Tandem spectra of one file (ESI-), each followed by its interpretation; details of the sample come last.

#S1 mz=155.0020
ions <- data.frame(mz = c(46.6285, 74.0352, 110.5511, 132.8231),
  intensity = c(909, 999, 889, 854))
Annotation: Tentative composition C3H7O5S-. This scan alone may not settle the call. Some main peaks are unassigned, so the spectrum may be mixed. Elutes at 1.9 min. Energy setting: 77.

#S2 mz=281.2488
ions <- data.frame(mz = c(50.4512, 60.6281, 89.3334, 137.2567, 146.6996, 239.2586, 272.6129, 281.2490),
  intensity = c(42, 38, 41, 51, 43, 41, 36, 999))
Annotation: The ion is C18H33O2-. This scan alone may not settle the call. Elutes at 1.9 min. Energy setting: 77.

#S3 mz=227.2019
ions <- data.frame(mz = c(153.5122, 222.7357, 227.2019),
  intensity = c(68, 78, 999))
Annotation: The ion is C14H27O2-. This scan alone may not settle the call. Elutes at 1.9 min. Energy setting: 77.

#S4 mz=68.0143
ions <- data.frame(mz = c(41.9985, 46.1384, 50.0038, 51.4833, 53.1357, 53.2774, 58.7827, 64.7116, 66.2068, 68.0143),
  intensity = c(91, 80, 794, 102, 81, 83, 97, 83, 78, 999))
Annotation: Likely formula C3H3NO ([M-H]-, ion C3H2NO-). Estimated probability 0.93. Elutes at 1.9 min. Energy setting: 77.
Peak assignments: 41.9985 = CNO- (C2H2 lost); 50.0038 = C3N- (H2O lost); 68.0143 = precursor

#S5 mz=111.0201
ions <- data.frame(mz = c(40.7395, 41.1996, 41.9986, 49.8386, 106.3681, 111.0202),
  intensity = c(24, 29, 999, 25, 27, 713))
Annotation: The ion is C4H3N2O2-. This scan alone may not settle the call. Estimated probability 0.98. Elutes at 1.9 min. Energy setting: 77.
Peak assignments: 41.9986 = CNO- (C3H3NO lost); 111.0202 = precursor

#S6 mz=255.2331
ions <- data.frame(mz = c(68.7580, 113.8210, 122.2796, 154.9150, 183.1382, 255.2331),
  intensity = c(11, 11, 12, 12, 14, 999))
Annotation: The ion is C16H31O2-. This scan alone may not settle the call. Elutes at 1.9 min. Energy setting: 77.

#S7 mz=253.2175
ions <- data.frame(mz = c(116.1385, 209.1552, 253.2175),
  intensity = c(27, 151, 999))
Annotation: Likely formula C16H30O2 ([M-H]-, ion C16H29O2-). This scan alone may not settle the call. Estimated probability 0.73. Elutes at 1.9 min. Energy setting: 77.
Peak assignments: 209.1552 = C13H21O2- (C3H8 lost); 253.2175 = precursor

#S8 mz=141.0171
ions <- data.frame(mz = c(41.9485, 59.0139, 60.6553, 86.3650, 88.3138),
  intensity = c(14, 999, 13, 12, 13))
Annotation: Tentative composition C4H6NaO4-. Another ion of the same compound would help confirm this. Estimated probability 0.85. Elutes at 1.9 min. Energy setting: 77.
Peak assignments: 59.0139 = C2H3O2- (C2H3NaO2 lost)

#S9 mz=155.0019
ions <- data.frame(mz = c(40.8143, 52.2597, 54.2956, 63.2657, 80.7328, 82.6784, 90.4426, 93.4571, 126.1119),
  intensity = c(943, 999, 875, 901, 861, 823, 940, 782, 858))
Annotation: Tentative composition C3H7O5S-. This scan alone may not settle the call. Some main peaks are unassigned, so the spectrum may be mixed. Elutes at 1.9 min. Energy setting: 77.

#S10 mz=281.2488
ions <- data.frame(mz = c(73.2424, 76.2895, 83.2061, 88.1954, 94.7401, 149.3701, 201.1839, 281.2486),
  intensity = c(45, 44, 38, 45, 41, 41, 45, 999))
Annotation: The ion is C18H33O2-. This scan alone may not settle the call. Elutes at 1.9 min. Energy setting: 77.

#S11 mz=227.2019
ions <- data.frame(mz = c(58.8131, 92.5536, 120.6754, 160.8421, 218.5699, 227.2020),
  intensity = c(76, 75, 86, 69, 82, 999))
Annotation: The ion is C14H27O2-. This scan alone may not settle the call. Elutes at 2.0 min. Energy setting: 77.

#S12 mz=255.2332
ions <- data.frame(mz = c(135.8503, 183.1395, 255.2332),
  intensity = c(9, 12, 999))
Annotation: The ion is C16H31O2-. This scan alone may not settle the call. Estimated probability 0.98. Elutes at 2.0 min. Energy setting: 77.
Peak assignments: 183.1395 = C11H19O2- (C5H12 lost); 255.2332 = precursor

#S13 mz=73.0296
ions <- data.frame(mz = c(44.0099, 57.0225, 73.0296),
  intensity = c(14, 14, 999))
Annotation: The ion is C3H5O2-. This scan alone may not settle the call. Elutes at 2.0 min. Energy setting: 77.

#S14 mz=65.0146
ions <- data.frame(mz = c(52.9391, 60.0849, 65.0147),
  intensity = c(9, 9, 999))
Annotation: The ion is C3HN2-. This scan alone may not settle the call. Elutes at 2.0 min. Energy setting: 77.

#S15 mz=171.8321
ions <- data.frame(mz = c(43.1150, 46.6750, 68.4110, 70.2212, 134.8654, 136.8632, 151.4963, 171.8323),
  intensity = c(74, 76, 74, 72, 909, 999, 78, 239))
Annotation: Likely inorganic or metal-containing ion. This scan alone may not settle the call. Estimated probability 0.78. Elutes at 2.0 min. Energy setting: 77.

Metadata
Instrument: Thermo Orbitrap Exploris 240
Run type: pooled QC
This injection: material: Bacterial cells
Dataset: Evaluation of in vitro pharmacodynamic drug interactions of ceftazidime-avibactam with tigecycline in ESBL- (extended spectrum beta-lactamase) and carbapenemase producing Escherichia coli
